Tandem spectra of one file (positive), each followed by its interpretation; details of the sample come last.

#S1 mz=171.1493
81.071,51
83.050,69
83.086,184 = C6H11+ (loss of C3H8N2O)
89.071,779 = C3H9N2O+ (loss of C6H10)
93.071,56
95.050,44
97.102,56
99.045,37
107.087,73
109.102,39 = C8H13+ (loss of CH6N2O)
111.044,135
111.082,52
125.097,48
139.039,176
153.093,53
171.149,999 = C9H19N2O+ precursor
C9H19N2O+; most likely C9H18N2O as [M+H]+. No structure assigned. Confidence 0.90. Retention 0.0 min.
Ranked candidates for C9H18N2O [M+H]+: 3-Cyclohexyl-1,1-dimethylurea, CN(C)C(=O)NC1CCCCC1 0.25 | 1-Cyclohexyl-3-ethylurea, CCNC(=O)NC1CCCCC1 0.05 | something else 0.70

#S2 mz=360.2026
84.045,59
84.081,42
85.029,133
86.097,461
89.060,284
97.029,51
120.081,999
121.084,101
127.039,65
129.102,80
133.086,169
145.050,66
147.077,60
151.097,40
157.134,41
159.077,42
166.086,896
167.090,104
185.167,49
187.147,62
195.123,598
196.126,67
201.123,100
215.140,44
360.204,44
Fragments with one fitting formula: 147.077 C5H11N2O3+, 133.086 C6H13O3+, 129.102 C6H13N2O+, 127.039 C6H7O3+, 120.081 C8H10N+, 97.029 C5H5O2+, 89.060 C4H9O2+, 86.097 C5H12N+, 85.029 C4H5O2+, 84.045 C4H6NO+. Candidate ion formulas, none certain: C17H30NO7+ 0.25. Retention 0.6 min.

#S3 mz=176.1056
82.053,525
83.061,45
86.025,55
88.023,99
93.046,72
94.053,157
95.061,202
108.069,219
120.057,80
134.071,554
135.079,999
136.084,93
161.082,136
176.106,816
Fragments with one fitting formula: 161.082 C8H9N4+, 134.071 C7H8N3+. Retention 0.1 min.

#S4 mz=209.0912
84.045,158 = C4H6NO+
84.081,74 = C5H10N+
86.097,74
87.045,610 = C4H7O2+
89.060,239 = C4H9O2+
94.066,173 = C6H8N+
95.049,83 = C6H7O+
99.045,82 = C5H7O2+
103.039,639 = C4H7O3+
103.076,132
105.034,127 = C7H5O+
109.065,84 = C7H9O+
112.040,94 = C5H6NO2+ (loss of C5H7NO)
120.081,97 = C8H10N+ (loss of C2H3NO3)
121.065,72 = C8H9O+ (loss of C2H4N2O2)
136.076,84 = C8H10NO+ (loss of C2H3NO2)
146.060,138 = C9H8NO+ (loss of CH5NO2)
149.023,253 = C8H5O3+ (loss of C2H8N2)
149.060,374 = C9H9O2+ (loss of CH4N2O)
163.097,267
164.073,76
167.070,298 = C9H11O3+ (loss of CH2N2)
174.055,347 = C10H8NO2+ (loss of H2O + NH3)
177.055,71
181.097,250 = C9H13N2O2+ (loss of CO)
192.065,224 = C10H10NO3+ (loss of NH3)
192.105,66
209.093,999 = C10H13N2O3+ precursor
Best ion formula, uncertain: C10H13N2O3+. This scan alone may not settle the call. Confidence 0.78. Retention 0.6 min.
Ranked candidates for C10H12N2O3 [M+H]+: Allobarbital, C=CCC1(CC=C)C(=O)NC(=O)NC1=O 0.41 | something else 0.59

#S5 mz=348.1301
84.046,105
84.082,84
85.030,78
86.097,658 = C5H12N+
102.092,91 = C5H12NO+
110.073,65
116.072,75
120.081,237 = C8H10N+
129.104,76
143.033,78
148.062,65 = C6H6N5+
166.086,156 = C9H12NO2+
169.052,66 = C9H5N4+
173.128,322
176.082,98 = C9H10N3O+
187.147,77
188.083,112 = C10H10N3O+
201.123,210
203.095,109
214.062,105 = C11H8N3O2+
216.088,353 = C10H10N5O+
230.079,132 = C11H10N4O2+•
259.082,101 = C12H11N4O3+ (loss of C3H7NO2)
270.114,61
277.097,72 = C15H11N5O+•
303.109,563 = C14H15N4O4+ (loss of CH3NO)
304.111,115
348.130,999 = C15H18N5O5+ precursor
[M+H]+ of C15H17N5O5; best candidate, uncertain: Kinetin Riboside, OCC1OC(n2cnc3c(NCc4ccco4)ncnc32)C(O)C1O. Confidence 0.51. Retention 0.6 min.
Ranked candidates for C15H17N5O5 [M+H]+: Kinetin Riboside, OCC1OC(n2cnc3c(NCc4ccco4)ncnc32)C(O)C1O 0.51 | something else 0.49

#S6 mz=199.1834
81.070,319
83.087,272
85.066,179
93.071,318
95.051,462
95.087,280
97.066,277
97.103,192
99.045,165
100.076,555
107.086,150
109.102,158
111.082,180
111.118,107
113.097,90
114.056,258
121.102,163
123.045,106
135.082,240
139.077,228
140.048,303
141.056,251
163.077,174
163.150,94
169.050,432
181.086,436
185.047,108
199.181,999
Unassigned. Retention 0.1 min.

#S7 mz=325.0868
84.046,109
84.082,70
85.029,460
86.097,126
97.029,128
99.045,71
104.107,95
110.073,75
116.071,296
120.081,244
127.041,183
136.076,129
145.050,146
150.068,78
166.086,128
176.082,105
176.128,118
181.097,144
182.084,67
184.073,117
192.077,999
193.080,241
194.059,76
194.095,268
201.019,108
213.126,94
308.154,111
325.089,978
Fragments with one fitting formula: 136.076 C8H10NO+, 120.081 C8H10N+, 116.071 C5H10NO2+, 104.107 C5H14NO+, 97.029 C5H5O2+, 86.097 C5H12N+, 85.029 C4H5O2+. Retention 0.6 min.

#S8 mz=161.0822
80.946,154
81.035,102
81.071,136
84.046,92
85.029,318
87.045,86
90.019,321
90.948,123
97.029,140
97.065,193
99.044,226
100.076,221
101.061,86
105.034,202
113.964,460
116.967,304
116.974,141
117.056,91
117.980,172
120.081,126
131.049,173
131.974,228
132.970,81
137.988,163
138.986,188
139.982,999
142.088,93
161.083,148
Reads as inorganic or metal-containing ion. This scan alone may not settle the call. Confidence 0.78. Retention 0.5 min.

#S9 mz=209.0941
84.045,434 = C4H6NO+
84.081,108 = C5H10N+
86.097,93
87.045,183 = C4H7O2+
94.066,198 = C6H8N+
95.050,83 = C6H7O+
99.044,95 = C5H7O2+
103.039,166 = C4H7O3+
120.081,198 = C8H10N+ (loss of C2H3NO3)
121.065,176 = C8H9O+ (loss of C2H4N2O2)
129.102,97
136.076,113 = C8H10NO+ (loss of C2H3NO2)
137.060,73 = C8H9O2+ (loss of C2H4N2O)
143.998,113
146.060,148 = C9H8NO+ (loss of CH5NO2)
149.060,272 = C9H9O2+ (loss of CH4N2O)
150.057,90
164.070,104 = C9H10NO2+ (loss of CH3NO)
167.070,405 = C9H11O3+ (loss of CH2N2)
174.055,86 = C10H8NO2+ (loss of H2O + NH3)
175.119,70
177.055,250
181.097,999 = C9H13N2O2+ (loss of CO)
182.103,102
186.969,72
192.065,229 = C10H10NO3+ (loss of NH3)
192.105,107
209.093,767 = C10H13N2O3+ precursor
Best ion formula, uncertain: C10H13N2O3+. Confidence 0.82. Retention 0.5 min.
Ranked candidates for C10H12N2O3 [M+H]+: Allobarbital, C=CCC1(CC=C)C(=O)NC(=O)NC1=O 0.20 | something else 0.80

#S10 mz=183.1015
81.071,156
83.087,120
85.066,70 = C5H9O+ (loss of C5H6O2)
93.071,179
95.050,622 = C6H7O+ (loss of C4H8O2)
95.086,356 = C7H11+ (loss of C3H4O3)
97.065,232 = C6H9O+ (loss of C4H6O2)
99.045,322 = C5H7O2+ (loss of C5H8O)
109.102,239 = C8H13+ (loss of C2H2O3)
119.086,90 = C9H11+ (loss of CH2O2 + H2O)
123.044,652 = C7H7O2+ (loss of C3H8O)
123.080,327
123.118,62
124.049,130
125.060,698 = C7H9O2+ (loss of C3H6O)
137.061,65
137.096,299 = C9H13O+ (loss of CH2O2)
140.049,119
153.020,62
153.055,612 = C8H9O3+ (loss of C2H6)
154.064,116
155.036,123
155.070,228 = C8H11O3+ (loss of C2H4)
157.052,150
165.091,383 = C10H13O2+ (loss of H2O)
169.050,232
170.057,999
183.104,201 = C10H15O3+ precursor
C10H15O3+; most likely C10H14O3 as [M+H]+. No structure assigned. Confidence 0.85. Retention 0.3 min.

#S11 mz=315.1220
105.034,227 = C7H5O+
149.060,999 = C9H9O2+
150.063,139
Likely Diethylene glycol dibenzoate, O=C(OCCOCCOC(=O)c1ccccc1)c1ccccc1 or a close isomer (C18H18O5, [M+H]+). Confidence 0.89. Retention 0.2 min.
Ranked candidates for C18H18O5 [M+H]+: Diethylene glycol dibenzoate, O=C(OCCOCCOC(=O)c1ccccc1)c1ccccc1 0.42 | something else 0.58

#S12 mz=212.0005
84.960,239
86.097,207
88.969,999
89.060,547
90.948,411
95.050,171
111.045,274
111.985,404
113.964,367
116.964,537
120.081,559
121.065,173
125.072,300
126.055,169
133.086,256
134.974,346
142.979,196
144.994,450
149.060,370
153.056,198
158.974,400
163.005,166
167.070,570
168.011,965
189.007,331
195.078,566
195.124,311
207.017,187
Probably not a sample metabolite as such: iron adduct ion, FeC7H10NO3+. Confidence 0.93. Retention 0.5 min.

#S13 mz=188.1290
81.071,87 = C6H9+
84.045,88 = C4H6NO+
84.081,201 = C5H10N+
85.065,136 = C5H9O+
86.061,182 = C4H8NO+
86.097,548 = C5H12N+
87.045,402 = C4H7O2+
88.040,73 = C3H6NO2+
95.050,133 = C6H7O+ (loss of C3H11NO2)
99.045,365 = C5H7O2+ (loss of C4H11NO)
100.076,72 = C5H10NO+ (loss of C4H8O2)
102.092,138 = C5H12NO+ (loss of C4H6O2)
111.045,103 = C6H7O2+ (loss of C3H11NO)
115.039,259 = C5H7O3+ (loss of C4H11N)
118.087,83 = C5H12NO2+ (loss of C4H6O)
121.968,85
125.060,116 = C7H9O2+ (loss of C2H9NO)
132.102,78 = C6H14NO2+ (loss of C3H4O)
142.086,131 = C7H12NO2+ (loss of C2H6O)
142.123,999 = C8H16NO+ (loss of CH2O2)
143.119,100
143.128,95
144.102,433 = C7H14NO2+ (loss of C2H4O)
154.086,105 = C8H12NO2+ (loss of CH6O)
156.029,107
170.081,103
172.097,94 = C8H14NO3+ (loss of CH4)
188.128,147 = C9H18NO3+ precursor
C9H18NO3+; most likely C9H17NO3 as [M+H]+. No structure assigned. Confidence 0.81. Retention 0.5 min.

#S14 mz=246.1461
84.045,120 = C4H6NO+
84.081,94 = C5H10N+
86.097,614 = C5H12N+
87.056,429 = C3H7N2O+
88.040,143 = C3H6NO2+
98.024,88 = C4H4NO2+
110.024,247 = C5H4NO2+
113.107,73 = C6H13N2+
116.071,128 = C5H10NO2+
118.086,138 = C5H12NO2+
124.039,88 = C6H6NO2+
124.087,115 = C6H10N3+
129.102,84 = C6H13N2O+
132.102,341 = C6H14NO2+
141.102,614 = C7H13N2O+
155.118,105 = C8H15N2O+ (loss of C2H5NO3)
166.086,893 = C9H12NO2+ (loss of CH8N2O2)
167.092,91
183.113,203 = C9H15N2O2+ (loss of CH5NO2)
184.043,354
187.108,633 = C8H15N2O3+ (loss of C2H5NO)
200.140,218 = C9H18N3O2+ (loss of CH2O2)
201.123,238 = C9H17N2O3+ (loss of CH3NO)
212.092,784
213.095,127
215.089,999
229.118,383 = C10H17N2O4+ (loss of NH3)
230.048,334
Composition C10H20N3O4+; not identified further. Class: Carboxylic acids and derivatives. Confidence 1.00. Retention 0.6 min.

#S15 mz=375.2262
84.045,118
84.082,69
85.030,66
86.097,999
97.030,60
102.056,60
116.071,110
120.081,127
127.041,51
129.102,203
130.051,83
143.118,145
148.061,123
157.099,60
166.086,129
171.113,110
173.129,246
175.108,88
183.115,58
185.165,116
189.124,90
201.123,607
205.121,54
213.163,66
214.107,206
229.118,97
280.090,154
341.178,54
Fragments with one fitting formula: 173.129 C8H17N2O2+, 171.113 C8H15N2O2+, 148.061 C5H10NO4+, 129.102 C6H13N2O+, 120.081 C8H10N+, 116.071 C5H10NO2+, 86.097 C5H12N+, 84.045 C4H6NO+. Candidate ion formulas, none certain: C21H31N2O4+ 0.10. Retention 0.6 min.

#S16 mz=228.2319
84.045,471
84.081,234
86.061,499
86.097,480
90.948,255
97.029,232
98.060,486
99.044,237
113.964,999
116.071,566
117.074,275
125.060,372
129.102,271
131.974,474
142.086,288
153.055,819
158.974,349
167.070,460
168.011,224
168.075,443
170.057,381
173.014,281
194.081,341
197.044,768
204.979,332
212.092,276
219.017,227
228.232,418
Best ion formula, uncertain: C14H30NO+. This scan alone may not settle the call. Some main peaks are unassigned, so the spectrum may be mixed. Retention 0.5 min.

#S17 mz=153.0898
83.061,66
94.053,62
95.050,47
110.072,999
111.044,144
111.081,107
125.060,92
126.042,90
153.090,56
C9H13O2+; most likely C9H12O2 as [M+H]+. No structure assigned. Retention 0.1 min.

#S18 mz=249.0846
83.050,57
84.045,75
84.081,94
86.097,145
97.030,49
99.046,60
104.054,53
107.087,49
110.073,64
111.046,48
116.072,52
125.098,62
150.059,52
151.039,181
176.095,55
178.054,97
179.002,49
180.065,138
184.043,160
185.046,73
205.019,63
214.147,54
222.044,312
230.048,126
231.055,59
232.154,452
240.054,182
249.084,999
Composition C10H14N2NaO4+; not identified further. Another ion of the same compound would help confirm this. Retention 0.6 min.

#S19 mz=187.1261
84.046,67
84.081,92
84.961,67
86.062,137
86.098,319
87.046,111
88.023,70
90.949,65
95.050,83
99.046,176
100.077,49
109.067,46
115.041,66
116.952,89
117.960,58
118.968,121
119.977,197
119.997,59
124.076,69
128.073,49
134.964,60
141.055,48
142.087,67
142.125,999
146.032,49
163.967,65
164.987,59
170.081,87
Best ion formula, uncertain: C9H19N2S+. This scan alone may not settle the call. Some main peaks are unassigned, so the spectrum may be mixed. Retention 0.5 min.

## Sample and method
Source given for the study: environmental samples
Acquired on: Q-Exactive
Preparation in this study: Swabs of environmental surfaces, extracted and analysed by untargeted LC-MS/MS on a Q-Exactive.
Setting: human habitat
Material: environmental swab
Title: MS Human Habitat Group 2
